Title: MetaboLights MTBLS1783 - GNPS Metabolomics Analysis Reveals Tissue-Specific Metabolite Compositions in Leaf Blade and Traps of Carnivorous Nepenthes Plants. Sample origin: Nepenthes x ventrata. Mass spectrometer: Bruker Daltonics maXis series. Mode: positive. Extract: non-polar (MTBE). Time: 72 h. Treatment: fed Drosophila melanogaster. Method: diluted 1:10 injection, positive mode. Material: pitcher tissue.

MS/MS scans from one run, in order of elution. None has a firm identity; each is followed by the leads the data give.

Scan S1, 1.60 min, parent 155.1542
46.066; 8 C2H8N+ / 55.055; 32 C4H7+ / 56.056; 4
67.935; 7 / 72.936; 27 / 73.076; 100 C3H9N2+ (C6H10 lost)
83.086; 16 C6H11+ (C3H8N2 lost) / 90.948; 29 / 100.942; 5
114.089; 5 / 130.007; 8 / 130.963; 9
132.959; 13 / 136.075; 8 / 142.951; 8
150.968; 14 / 155.152; 12 precursor
Annotation: Ion formula probably C9H19N2+. This spectrum alone may not be enough to confirm it. Estimated probability 0.66.
Chance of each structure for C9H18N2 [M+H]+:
  N'-cyclohexyl-N,N-dimethylmethanimidamide, CN(C)C=NC1CCCCC1: 0.29
  something else: 0.71

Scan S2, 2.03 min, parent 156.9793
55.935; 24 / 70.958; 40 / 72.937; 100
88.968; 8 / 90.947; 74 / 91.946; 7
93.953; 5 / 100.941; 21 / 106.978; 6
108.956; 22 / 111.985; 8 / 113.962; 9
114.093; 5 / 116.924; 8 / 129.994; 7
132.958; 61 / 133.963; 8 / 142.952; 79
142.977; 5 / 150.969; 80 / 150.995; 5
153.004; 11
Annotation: Likely inorganic or metal-containing ion. Estimated probability 0.80.

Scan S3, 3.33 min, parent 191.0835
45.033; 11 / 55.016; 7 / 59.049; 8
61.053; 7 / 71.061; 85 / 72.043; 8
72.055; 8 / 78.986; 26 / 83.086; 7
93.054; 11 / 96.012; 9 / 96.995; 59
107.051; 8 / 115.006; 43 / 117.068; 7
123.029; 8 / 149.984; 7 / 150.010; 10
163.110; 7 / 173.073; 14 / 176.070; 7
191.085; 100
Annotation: Neutral losses: H2O to 173.073. Small ions: 83.086 C6H11+, 72.043 C3H6NO+, 71.061 C3H7N2+, 59.049 C3H7O+, 55.016 C3H3O+, 45.033 C2H5O+.

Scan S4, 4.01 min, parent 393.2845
57.070; 30 C4H9+ / 126.054; 7 C6H8NO2+ / 191.120; 8
208.144; 7 C11H18N3O+ / 217.099; 10 / 219.111; 9 C12H15N2O2+
259.169; 11 C17H23O2+ / 275.178; 15 / 306.882; 5
325.100; 10 / 334.113; 6 / 347.877; 7
350.893; 6 / 370.826; 7 / 376.258; 100 C21H34N3O3+ (NH3 lost)
376.375; 13 / 377.258; 13 / 378.257; 6
Annotation: Ion formula probably C21H37N4O3+. Estimated probability 0.70.
Chance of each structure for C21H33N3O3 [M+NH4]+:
  CC(C)(C)C(=O)Nc1cc(NC(=O)C(C)(C)C)cc(NC(=O)C(C)(C)C)c1: 0.14
  something else: 0.86

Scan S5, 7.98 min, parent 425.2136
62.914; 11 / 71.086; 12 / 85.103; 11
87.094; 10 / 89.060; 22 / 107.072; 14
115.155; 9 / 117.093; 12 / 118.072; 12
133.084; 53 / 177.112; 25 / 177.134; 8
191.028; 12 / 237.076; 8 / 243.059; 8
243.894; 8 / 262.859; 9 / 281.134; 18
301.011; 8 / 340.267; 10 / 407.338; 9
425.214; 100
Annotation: Small ions: 89.060 C4H9O2+, 71.086 C5H11+. Possible markers: 89.060 (polyethylene glycol unit).

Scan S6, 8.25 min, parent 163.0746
45.035; 41 C2H5O+ / 57.069; 31 / 77.037; 5 C6H5+ (C4H6O2 lost)
105.033; 100 C7H5O+ (C3H6O lost) / 106.038; 11 / 120.080; 8
Annotation: Ion C10H11O2+, likely [M+H]+ of C10H10O2; structure open. Estimated probability 0.87.
Chance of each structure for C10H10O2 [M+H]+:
  Benzoylacetone, CC(=O)CC(=O)c1ccccc1: 0.19
  Allyl benzoate, C=CCOC(=O)c1ccccc1: 0.14
  cyclopropyl benzoate, O=C(OC1CC1)c1ccccc1: 0.04
  something else: 0.63

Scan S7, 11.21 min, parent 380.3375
85.100; 10 C6H13+ / 86.095; 10 / 89.059; 100
90.060; 10 / 99.115; 8 / 106.952; 11
123.079; 13 C8H11O+ / 125.060; 7 C7H9O2+ / 133.086; 20
143.033; 9 / 171.065; 16 / 195.122; 17 C8H19O5+
226.958; 10 / 244.968; 5 / 286.102; 7
345.228; 9
Annotation: [M+NH4]+ of C20H42O5; a weak lead is 3,6,9,12-Tetraoxatetracosan-1-ol, CCCCCCCCCCCCOCCOCCOCCOCCO or something close to it. Estimated probability 0.52.
Chance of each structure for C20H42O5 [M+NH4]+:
  3,6,9,12-Tetraoxatetracosan-1-ol, CCCCCCCCCCCCOCCOCCOCCOCCO: 0.52
  something else: 0.48

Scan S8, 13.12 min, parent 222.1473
57.069; 9 C4H9+ / 73.027; 8 C3H5O2+ / 73.044; 8
86.014; 9 / 89.040; 13 / 91.053; 100 C7H7+
108.075; 9 / 121.067; 12 / 123.119; 10
129.103; 21 / 130.104; 6 / 135.042; 8
145.077; 8 / 149.022; 9 / 163.047; 10
164.109; 7 / 207.027; 5
Annotation: The ion is C13H20NO2+. A better scan would help confirm this. Estimated probability 0.97.

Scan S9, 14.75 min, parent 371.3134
45.032; 10 C2H5O+ / 55.055; 10 C4H7+ / 57.071; 50 C4H9+
59.060; 15 / 64.056; 11 / 71.087; 15
72.091; 11 / 83.050; 9 C5H7O+ / 91.051; 12
101.059; 37 C5H9O2+ / 111.044; 27 C6H7O2+ / 111.058; 13
113.060; 9 C6H9O2+ / 113.132; 11 C8H17+ / 113.150; 13
114.135; 10 / 129.054; 100 C6H9O3+ / 130.056; 16
147.068; 52 / 148.067; 20 / 159.120; 10
197.097; 9
Annotation: The ion is C22H43O4+. A better scan would help confirm this. Estimated probability 0.97.

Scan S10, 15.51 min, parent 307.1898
67.080; 7 / 71.085; 15 C5H11+ / 73.028; 11 C3H5O2+
85.102; 23 C6H13+ / 90.978; 10 / 99.052; 7
104.994; 10 / 121.030; 21 / 121.047; 7
149.024; 100 C8H5O3+ / 150.021; 8 / 171.064; 8 C8H11O4+
206.153; 9
Annotation: Ion C18H27O4+, likely [M+H]+ of C18H26O4; structure open. Likely class: Benzene and substituted derivatives. Estimated probability 0.86.
Chance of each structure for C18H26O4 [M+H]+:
  Dipentyl phthalate, CCCCCOC(=O)c1ccccc1C(=O)OCCCCC: 0.29
  Monoisodecyl phthalate, CC(C)CCCCCCCOC(=O)c1ccccc1C(=O)O: 0.03
  Diisopentyl phthalate, CC(C)CCOC(=O)c1ccccc1C(=O)OCCC(C)C: 0.03
  2-{[(6-ethyloctyl)oxy]carbonyl}benzoic acid, CCC(CC)CCCCCOC(=O)c1ccccc1C(=O)O: 0.03
  something else: 0.62

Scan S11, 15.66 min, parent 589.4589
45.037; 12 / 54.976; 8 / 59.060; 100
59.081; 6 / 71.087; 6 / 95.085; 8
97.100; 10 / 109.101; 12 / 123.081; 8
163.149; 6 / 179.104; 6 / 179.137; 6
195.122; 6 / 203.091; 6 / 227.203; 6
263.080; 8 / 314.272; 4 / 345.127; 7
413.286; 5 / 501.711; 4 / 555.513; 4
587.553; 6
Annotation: Small ions: 163.149 C12H19+, 123.081 C8H11O+, 97.100 C7H13+, 59.060 C2H7N2+.

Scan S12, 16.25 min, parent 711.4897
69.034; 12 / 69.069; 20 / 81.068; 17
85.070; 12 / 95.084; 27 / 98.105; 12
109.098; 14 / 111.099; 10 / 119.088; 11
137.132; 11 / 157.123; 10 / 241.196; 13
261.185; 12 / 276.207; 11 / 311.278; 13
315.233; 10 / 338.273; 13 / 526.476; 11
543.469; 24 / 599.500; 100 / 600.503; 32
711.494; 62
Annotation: Small ions: 157.123 C9H17O2+, 69.069 C5H9+.

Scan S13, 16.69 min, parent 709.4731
59.059; 12 / 81.068; 8 / 83.085; 19 C6H11+
91.053; 7 / 95.085; 29 C7H11+ / 109.100; 9
113.130; 7 / 121.100; 12 C9H13+ / 123.116; 19 C9H15+
133.099; 7 / 134.982; 100 CH5NaO4P+ / 175.144; 7
209.156; 7 / 217.150; 8 / 221.156; 7
239.231; 10 / 429.238; 18 / 453.238; 9 C22H39NaO6P+
575.499; 10 / 597.487; 8 / 598.488; 8
709.480; 83 precursor
Annotation: Ion formula probably C38H71NaO8P+. A better scan would help confirm this. Estimated probability 0.71.
Chance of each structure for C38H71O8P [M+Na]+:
  CCCCCC=CCC=CCCCCCCCC(=O)OC(COC(=O)CCCCCCCCCCCCCCC)COP(=O)(O)OC: 0.04
  CCCCCC=CCC=CCCCCCCCCCC(=O)OC(COC(=O)CCCCCCCCCCCCC)COP(=O)(O)OC: 0.03
  CCCCCCC=CCC=CCCCCCCCCCC(=O)OC(COC(=O)CCCCCCCCCCCC)COP(=O)(O)OC: 0.03
  CCCCCC=CCC=CCCCCCCCCCCCC(=O)OC(COC(=O)CCCCCCCCCCC)COP(=O)(O)OC: 0.03
  CCCCCCC=CCC=CCCCCCCCC(=O)OC(COC(=O)CCCCCCCCCCCCCC)COP(=O)(O)OC: 0.03
  something else: 0.84

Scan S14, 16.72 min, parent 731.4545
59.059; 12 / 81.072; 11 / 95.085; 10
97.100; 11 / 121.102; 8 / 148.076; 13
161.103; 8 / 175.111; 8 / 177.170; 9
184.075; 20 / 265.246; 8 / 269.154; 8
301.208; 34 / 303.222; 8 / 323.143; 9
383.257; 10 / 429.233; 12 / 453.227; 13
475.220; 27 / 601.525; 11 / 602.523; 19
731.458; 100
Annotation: Small ions: 121.102 C9H13+, 97.100 C7H13+, 95.085 C7H11+, 59.059 C2H7N2+.

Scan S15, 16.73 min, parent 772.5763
56.987; 3 / 59.060; 32 / 86.097; 4
90.977; 2 / 98.983; 10 H4O4P+ / 111.114; 3
143.850; 2 / 184.073; 100 / 185.065; 4
186.082; 2 / 193.209; 3 / 211.097; 2
226.949; 2 / 284.256; 4 / 366.120; 3
374.276; 2 / 395.116; 3 / 421.216; 2
607.536; 2 / 649.760; 6 / 756.685; 3
Annotation: Ion formula probably C43H83NO8P+.

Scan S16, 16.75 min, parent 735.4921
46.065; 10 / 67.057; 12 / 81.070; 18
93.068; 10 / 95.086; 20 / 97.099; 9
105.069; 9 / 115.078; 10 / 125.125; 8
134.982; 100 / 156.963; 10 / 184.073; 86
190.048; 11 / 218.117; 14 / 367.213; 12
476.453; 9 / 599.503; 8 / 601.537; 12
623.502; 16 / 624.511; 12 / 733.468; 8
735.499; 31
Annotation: Small ions: 95.086 C7H11+, 81.070 C6H9+, 46.065 C2H8N+.

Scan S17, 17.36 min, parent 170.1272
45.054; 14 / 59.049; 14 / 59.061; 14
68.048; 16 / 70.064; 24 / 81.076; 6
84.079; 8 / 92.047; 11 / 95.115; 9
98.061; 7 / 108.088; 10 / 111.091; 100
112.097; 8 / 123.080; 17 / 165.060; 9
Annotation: Formula candidates: C8H16N3O+ (63% of fragment height). Small ions: 111.091 C6H11N2+, 84.079 C5H10N+, 70.064 C4H8N+, 59.061 C2H7N2+, 59.049 C3H7O+. Possible markers: 70.064 (proline immonium).

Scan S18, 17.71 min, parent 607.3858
57.069; 47 C4H9+ / 81.070; 15 C6H9+ / 83.085; 8 C6H11+
95.087; 9 C7H11+ / 147.115; 9 C11H15+ / 285.006; 8
313.272; 100 / 327.080; 29 / 337.272; 75
383.010; 11 / 383.142; 85 C22H24O4P+ / 383.181; 10
384.143; 16 / 418.864; 11 / 439.201; 68 C26H32O4P+
440.207; 18 / 495.266; 74 C30H40O4P+ / 496.272; 10
551.329; 23 C34H48O4P+ (C4H8 lost) / 552.329; 28 / 575.504; 14
607.391; 77 precursor
Annotation: Ion C38H56O4P+, likely [M+H]+ of C38H55O4P; structure open. Likely class: Organic phosphoric acids and derivatives. Estimated probability 0.91.
Chance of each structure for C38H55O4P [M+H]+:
  CC(C)(C)c1ccc(OP(=O)(Oc2ccc(C(C)(C)C)cc2C(C)(C)C)Oc2ccc(C(C)(C)C)cc2C(C)(C)C)cc1 (in silico): 0.12
  (2-tert-butylphenyl) bis(2,4-ditert-butylphenyl) phosphate, CC(C)(C)c1ccc(OP(=O)(Oc2ccccc2C(C)(C)C)Oc2ccc(C(C)(C)C)cc2C(C)(C)C)c(C(C)(C)C)c1: 0.03
  something else: 0.85

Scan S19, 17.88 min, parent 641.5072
83.086; 15 C6H11+ / 121.025; 4 C5H6NaO2+ / 137.095; 7 C9H13O+
177.015; 8 C7H6NaO4+ / 183.135; 7 C9H20NaO2+ / 214.966; 4
337.278; 8 / 339.290; 4 C21H39O3+ / 348.303; 6
363.919; 6 / 418.869; 6 / 430.447; 4
456.801; 6 / 502.758; 4 / 506.936; 4
522.862; 5 / 582.423; 5 / 641.511; 100 precursor
Annotation: Ion formula probably C39H70NaO5+.

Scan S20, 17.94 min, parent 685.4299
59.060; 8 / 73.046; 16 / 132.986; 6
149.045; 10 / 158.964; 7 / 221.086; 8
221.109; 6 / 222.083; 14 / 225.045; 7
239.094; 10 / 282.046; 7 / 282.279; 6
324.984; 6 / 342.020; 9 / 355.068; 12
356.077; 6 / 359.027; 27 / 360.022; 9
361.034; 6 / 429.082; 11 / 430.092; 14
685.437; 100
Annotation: The ion is C42H63NaO4P+. Another ion of the same compound would help confirm this.

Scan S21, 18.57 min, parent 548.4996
57.035; 3 / 57.070; 11 C4H9+ / 85.101; 8 C6H13+
107.049; 100 C7H7O+ / 108.051; 4 / 109.064; 2
149.059; 70 C9H9O2+ / 150.064; 5 / 163.112; 19 C11H15O+
164.116; 5 / 167.068; 44 C9H11O3+ / 168.070; 3
205.123; 12 C13H17O2+ / 219.175; 7 C15H23O+ / 220.176; 2
297.120; 2 / 411.868; 2 / 419.350; 33 C27H47O3+
420.354; 12 / 421.358; 2 / 475.412; 16 C31H55O3+ (C4H11N lost)
476.417; 5
Annotation: [M+NH4]+ of C35H62O3; probably Irganox 1076, CCCCCCCCCCCCCCCCCCOC(=O)CCc1cc(C(C)(C)C)c(O)c(C(C)(C)C)c1 or a near isomer. Likely class: Fatty Acyls. Estimated probability 0.72.
Chance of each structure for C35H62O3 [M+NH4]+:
  Irganox 1076, CCCCCCCCCCCCCCCCCCOC(=O)CCc1cc(C(C)(C)C)c(O)c(C(C)(C)C)c1: 0.72
  octadecyl 3-(2,3-ditert-butyl-4-hydroxyphenyl)propanoate, CCCCCCCCCCCCCCCCCCOC(=O)CCc1ccc(O)c(C(C)(C)C)c1C(C)(C)C: 0.05
  something else: 0.23

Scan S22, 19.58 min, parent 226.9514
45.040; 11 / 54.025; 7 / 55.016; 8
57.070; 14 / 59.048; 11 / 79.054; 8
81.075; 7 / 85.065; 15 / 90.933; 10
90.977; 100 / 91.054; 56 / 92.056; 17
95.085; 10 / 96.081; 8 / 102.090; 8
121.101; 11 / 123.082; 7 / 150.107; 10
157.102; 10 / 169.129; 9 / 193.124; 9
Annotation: Unassigned.
